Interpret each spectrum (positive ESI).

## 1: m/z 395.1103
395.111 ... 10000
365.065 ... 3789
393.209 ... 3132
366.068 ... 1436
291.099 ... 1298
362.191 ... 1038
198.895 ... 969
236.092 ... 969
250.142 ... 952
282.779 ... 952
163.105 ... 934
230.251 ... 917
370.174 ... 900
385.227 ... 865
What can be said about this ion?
Best ion formula, uncertain: C20H20NaO7+. It comes off at 5.1 min.

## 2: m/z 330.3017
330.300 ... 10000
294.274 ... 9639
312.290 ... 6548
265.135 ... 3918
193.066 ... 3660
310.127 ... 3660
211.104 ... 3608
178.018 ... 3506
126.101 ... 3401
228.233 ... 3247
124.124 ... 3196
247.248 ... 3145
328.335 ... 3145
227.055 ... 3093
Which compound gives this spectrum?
Best ion formula, uncertain: C19H40NO3+. A better scan would help confirm this. Much of the strong signal is not assigned to this ion. It comes off at 5.1 min.

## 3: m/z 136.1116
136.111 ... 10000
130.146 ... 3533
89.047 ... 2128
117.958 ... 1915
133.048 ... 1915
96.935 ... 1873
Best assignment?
Best ion formula, uncertain: C9H14N+. A better scan would help confirm this. It comes off at 5.1 min.

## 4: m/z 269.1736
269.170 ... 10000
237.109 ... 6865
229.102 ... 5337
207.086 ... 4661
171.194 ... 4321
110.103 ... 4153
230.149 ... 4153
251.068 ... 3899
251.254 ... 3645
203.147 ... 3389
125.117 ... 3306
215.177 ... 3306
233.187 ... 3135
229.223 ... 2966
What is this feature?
Best ion formula, uncertain: C13H26NaO4+. Another ion of the same compound would help confirm this. Much of the strong signal is not assigned to this ion. It comes off at 5.2 min.

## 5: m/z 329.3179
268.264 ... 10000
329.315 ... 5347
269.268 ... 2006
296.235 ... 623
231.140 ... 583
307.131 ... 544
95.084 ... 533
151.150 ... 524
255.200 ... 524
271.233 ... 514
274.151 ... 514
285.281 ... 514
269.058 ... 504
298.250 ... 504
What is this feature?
Best ion formula, uncertain: C19H41N2O2+. It comes off at 5.3 min.
Possible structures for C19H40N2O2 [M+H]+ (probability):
N,N-dimethyl-3-(tetradecanoylamino)propan-1-amine oxide, CCCCCCCCCCCCCC(=O)NCCC[N+](C)(C)[O-]: 29%
6-(2-hydroxyethylamino)-N-undecylhexanamide, CCCCCCCCCCCNC(=O)CCCCCNCCO: 3%
something else: 68%
Peak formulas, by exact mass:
329.315 = C19H41N2O2+ (precursor)
285.281 = C18H37O2+ (CH4N2 lost)
268.264 = C17H34NO+ (C2H7NO lost)
95.084 = C7H11+

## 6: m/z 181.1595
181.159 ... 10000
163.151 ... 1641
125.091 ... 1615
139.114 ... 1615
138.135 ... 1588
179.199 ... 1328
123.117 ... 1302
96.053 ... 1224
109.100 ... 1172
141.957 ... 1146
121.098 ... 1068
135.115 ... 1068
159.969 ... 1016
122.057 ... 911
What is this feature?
Best ion formula, uncertain: C12H21O+. A better scan would help confirm this. It comes off at 5.4 min.

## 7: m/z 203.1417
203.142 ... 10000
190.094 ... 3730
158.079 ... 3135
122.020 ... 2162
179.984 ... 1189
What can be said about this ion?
Best ion formula, uncertain: C12H20NaO+. Another ion of the same compound would help confirm this. It comes off at 5.4 min.

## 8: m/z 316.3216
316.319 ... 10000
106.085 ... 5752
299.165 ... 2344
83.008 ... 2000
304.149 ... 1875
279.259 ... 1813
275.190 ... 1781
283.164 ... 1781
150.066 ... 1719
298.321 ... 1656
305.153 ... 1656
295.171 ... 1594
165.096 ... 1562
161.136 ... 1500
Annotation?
Best ion formula, uncertain: C19H42NO2+. A better scan would help confirm this. Much of the strong signal is not assigned to this ion. It comes off at 5.4 min.

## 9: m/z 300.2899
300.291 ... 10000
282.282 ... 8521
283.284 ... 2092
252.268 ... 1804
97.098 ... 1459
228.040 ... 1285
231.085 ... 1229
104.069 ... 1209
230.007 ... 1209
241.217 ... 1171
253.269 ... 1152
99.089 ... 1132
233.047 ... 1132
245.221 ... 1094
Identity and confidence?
Ion formula C18H38NO2+; adduct and structure open. It comes off at 5.5 min.

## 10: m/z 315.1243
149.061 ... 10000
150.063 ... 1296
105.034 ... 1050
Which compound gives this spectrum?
Likely Diethylene glycol dibenzoate, O=C(OCCOCCOC(=O)c1ccccc1)c1ccccc1 (C18H18O5, [M+H]+). It comes off at 5.5 min.
Possible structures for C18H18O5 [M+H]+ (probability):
Diethylene glycol dibenzoate, O=C(OCCOCCOC(=O)c1ccccc1)c1ccccc1: 86%
something else: 14%
Peak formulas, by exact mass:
149.061 = C9H9O2+ (piece *CCOC(=O)c1ccccc1)
105.034 = C7H5O+ benzoyl

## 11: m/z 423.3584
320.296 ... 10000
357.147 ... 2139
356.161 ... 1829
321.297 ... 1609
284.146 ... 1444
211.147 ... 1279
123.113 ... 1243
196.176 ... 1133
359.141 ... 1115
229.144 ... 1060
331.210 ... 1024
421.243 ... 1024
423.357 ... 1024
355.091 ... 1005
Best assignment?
Best ion formula, uncertain: C25H47N2O3+. It comes off at 5.7 min.

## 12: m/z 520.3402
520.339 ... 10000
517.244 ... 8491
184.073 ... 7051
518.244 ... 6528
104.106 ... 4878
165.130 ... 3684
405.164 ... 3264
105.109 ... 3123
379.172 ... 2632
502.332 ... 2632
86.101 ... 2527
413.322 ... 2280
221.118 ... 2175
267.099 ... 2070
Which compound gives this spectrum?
Best ion formula, uncertain: C26H51NO7P+. It comes off at 5.7 min.

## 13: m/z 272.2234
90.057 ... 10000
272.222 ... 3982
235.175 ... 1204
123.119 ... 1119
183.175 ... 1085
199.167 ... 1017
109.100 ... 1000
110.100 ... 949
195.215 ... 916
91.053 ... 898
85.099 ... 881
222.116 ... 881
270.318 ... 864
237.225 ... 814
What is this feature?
Likely formula C15H29NO3 ([M+H]+, ion C15H30NO3+). Likely class: Carboxylic acids and derivatives. It comes off at 5.8 min.
Peak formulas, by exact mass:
272.222 = C15H30NO3+ (precursor)
199.167 = C12H23O2+ (C3H7NO lost)
183.175 = C12H23O+ (C3H7NO2 lost)
109.100 = C8H13+
91.053 = C7H7+
90.057 = C3H8NO2+

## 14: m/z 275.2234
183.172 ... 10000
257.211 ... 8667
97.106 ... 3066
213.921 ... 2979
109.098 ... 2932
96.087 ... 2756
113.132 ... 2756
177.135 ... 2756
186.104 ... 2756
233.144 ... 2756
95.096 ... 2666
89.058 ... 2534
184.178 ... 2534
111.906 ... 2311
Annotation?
Likely the lipid MG 12:0 (C15H30O4, [M+H]+). Much of the strong signal is not assigned to this ion. It comes off at 5.9 min.

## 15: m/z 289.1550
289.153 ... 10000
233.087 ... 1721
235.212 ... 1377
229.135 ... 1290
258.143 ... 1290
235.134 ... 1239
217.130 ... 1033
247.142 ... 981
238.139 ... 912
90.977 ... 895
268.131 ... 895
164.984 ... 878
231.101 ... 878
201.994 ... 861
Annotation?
Best ion formula, uncertain: C12H27NaO4P+. A better scan would help confirm this. It comes off at 5.9 min.

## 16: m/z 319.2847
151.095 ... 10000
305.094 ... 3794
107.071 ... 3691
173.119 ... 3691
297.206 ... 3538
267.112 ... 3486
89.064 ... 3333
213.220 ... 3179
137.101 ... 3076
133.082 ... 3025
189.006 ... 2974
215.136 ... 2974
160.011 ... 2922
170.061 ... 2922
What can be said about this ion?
Best ion formula, uncertain: C18H39O4+. A better scan would help confirm this. Much of the strong signal is not assigned to this ion. It comes off at 6.0 min.

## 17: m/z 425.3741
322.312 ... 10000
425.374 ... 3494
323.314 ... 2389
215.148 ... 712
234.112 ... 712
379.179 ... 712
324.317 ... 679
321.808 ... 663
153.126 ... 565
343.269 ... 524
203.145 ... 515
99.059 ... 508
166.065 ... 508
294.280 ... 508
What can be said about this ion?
[M+H]+ of C25H48N2O3; a weak lead is CCCCCCCCC=CCCCCCCCC(=O)NCCC[N+](C)(C)CC(=O)[O-] or something close to it. It comes off at 6.0 min.
Possible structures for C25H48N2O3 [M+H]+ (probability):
CCCCCCCCC=CCCCCCCCC(=O)NCCC[N+](C)(C)CC(=O)[O-]: 51%
something else: 49%
Peak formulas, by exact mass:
425.374 = C25H49N2O3+ (precursor)
322.312 = C21H40NO+
294.280 = C19H36NO+
203.145 = C14H19O+
153.126 = C10H17O+

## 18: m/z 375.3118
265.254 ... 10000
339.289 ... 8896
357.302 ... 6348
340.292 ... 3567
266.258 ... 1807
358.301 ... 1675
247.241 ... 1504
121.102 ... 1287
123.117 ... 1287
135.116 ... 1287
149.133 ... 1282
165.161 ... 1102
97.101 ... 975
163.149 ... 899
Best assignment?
Likely the lipid MG 18:0;O (C21H42O5, [M+H]+). It comes off at 6.1 min.
Peak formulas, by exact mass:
357.302 = C21H41O4+ (H2O lost)
339.289 = C21H39O3+ (2 H2O lost)
265.254 = C18H33O+
247.241 = C18H31+
163.149 = C12H19+
149.133 = C11H17+
135.116 = C10H15+
123.117 = C9H15+
121.102 = C9H13+
97.101 = C7H13+

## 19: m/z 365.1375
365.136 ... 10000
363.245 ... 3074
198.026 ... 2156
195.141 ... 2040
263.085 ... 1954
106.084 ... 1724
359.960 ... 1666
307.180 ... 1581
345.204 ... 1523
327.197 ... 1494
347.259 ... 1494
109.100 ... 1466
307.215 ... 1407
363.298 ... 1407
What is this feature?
Best ion formula, uncertain: C20H22NaO5+. Another ion of the same compound would help confirm this. Much of the strong signal is not assigned to this ion. It comes off at 6.1 min.

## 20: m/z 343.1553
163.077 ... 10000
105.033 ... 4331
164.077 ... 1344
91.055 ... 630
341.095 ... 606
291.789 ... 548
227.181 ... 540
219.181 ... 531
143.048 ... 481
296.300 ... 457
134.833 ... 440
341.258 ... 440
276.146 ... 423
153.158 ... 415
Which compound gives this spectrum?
[M+H]+ of C20H22O5; a weak lead is Di(propylene glycol) dibenzoate, CC(COCC(C)OC(=O)c1ccccc1)OC(=O)c1ccccc1 or something close to it. A better scan would help confirm this. It comes off at 6.2 min.
Possible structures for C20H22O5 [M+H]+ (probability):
Di(propylene glycol) dibenzoate, CC(COCC(C)OC(=O)c1ccccc1)OC(=O)c1ccccc1: 42%
2-(2-benzoyloxypropoxy)propyl benzoate, CC(COC(=O)c1ccccc1)OCC(C)OC(=O)c1ccccc1: 7%
3-(3-benzoyloxypropoxy)propyl benzoate, O=C(OCCCOCCCOC(=O)c1ccccc1)c1ccccc1: 6%
something else: 45%
Peak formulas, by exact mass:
227.181 = C17H23+
163.077 = C10H11O2+
143.048 = C10H7O+
105.033 = C7H5O+
91.055 = C7H7+

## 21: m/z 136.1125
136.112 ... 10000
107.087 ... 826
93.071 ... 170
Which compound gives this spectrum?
Best ion formula, uncertain: C9H14N+. A better scan would help confirm this. It comes off at 6.6 min.
Peak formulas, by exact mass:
136.112 = C9H14N+ (precursor)
107.087 = C8H11+ (CH3N lost)
93.071 = C7H9+ (C2H5N lost)

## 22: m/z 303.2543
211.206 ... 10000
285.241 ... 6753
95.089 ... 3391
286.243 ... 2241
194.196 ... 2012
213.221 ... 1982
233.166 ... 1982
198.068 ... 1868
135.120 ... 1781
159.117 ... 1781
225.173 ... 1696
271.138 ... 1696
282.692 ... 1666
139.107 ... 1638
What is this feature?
Tentatively the lipid MG 14:0 (C17H34O4, [M+H]+). Much of the strong signal is not assigned to this ion. It comes off at 6.6 min.

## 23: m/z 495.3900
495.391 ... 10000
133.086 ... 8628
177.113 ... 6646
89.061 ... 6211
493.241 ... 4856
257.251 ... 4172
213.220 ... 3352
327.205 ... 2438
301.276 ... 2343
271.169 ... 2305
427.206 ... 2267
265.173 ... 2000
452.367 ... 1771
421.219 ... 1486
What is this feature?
Likely formula C26H54O8 ([M+H]+, ion C26H55O8+). It comes off at 6.7 min.

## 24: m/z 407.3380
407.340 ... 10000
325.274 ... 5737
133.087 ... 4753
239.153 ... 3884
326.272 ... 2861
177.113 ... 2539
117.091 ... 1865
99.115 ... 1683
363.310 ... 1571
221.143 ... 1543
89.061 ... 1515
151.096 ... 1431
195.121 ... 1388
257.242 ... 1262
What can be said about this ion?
[M+H]+ of C22H46O6; a weak lead is Laureth-5, CCCCCCCCCCCCOCCOCCOCCOCCOCCO or something close to it. It comes off at 6.7 min.

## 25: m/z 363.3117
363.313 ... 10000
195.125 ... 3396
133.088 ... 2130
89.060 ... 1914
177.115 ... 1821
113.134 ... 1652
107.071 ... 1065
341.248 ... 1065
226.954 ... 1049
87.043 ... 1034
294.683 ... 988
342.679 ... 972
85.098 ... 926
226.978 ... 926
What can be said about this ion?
Best ion formula, uncertain: C20H43O5+. It comes off at 6.7 min.

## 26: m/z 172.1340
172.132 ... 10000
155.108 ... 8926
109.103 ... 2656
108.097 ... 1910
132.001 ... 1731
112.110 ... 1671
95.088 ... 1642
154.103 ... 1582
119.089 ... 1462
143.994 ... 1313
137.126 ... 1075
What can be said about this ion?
Best ion formula, uncertain: C9H18NO2+. It comes off at 6.8 min.

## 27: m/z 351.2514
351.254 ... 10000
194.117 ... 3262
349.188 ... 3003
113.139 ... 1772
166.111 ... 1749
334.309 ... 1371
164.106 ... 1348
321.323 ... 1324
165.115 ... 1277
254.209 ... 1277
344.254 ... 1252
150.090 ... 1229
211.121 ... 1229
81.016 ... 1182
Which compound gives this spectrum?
Ion formula C19H36NaO4+; adduct and structure open. Another ion of the same compound would help confirm this. It comes off at 6.9 min.

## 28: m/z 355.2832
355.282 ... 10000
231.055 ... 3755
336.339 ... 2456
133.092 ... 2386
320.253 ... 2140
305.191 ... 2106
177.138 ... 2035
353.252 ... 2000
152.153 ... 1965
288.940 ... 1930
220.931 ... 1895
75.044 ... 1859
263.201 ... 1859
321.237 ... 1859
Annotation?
Best ion formula, uncertain: C21H39O4+. A better scan would help confirm this. Much of the strong signal is not assigned to this ion. It comes off at 7.0 min.

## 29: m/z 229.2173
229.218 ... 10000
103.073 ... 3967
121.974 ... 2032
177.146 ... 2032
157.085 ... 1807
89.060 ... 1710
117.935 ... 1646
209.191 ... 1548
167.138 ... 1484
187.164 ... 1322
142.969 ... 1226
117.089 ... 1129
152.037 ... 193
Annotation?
Best ion formula, uncertain: C14H29O2+. A better scan would help confirm this. It comes off at 7.2 min.

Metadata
Source: Homo sapiens
Mass spectrometer: maXis
Method: maXis Impact, ESI positive
Material: hand skin swab
Time: 4 months after first collection (Time2)
Extract: ethanol-water (1:1)
Data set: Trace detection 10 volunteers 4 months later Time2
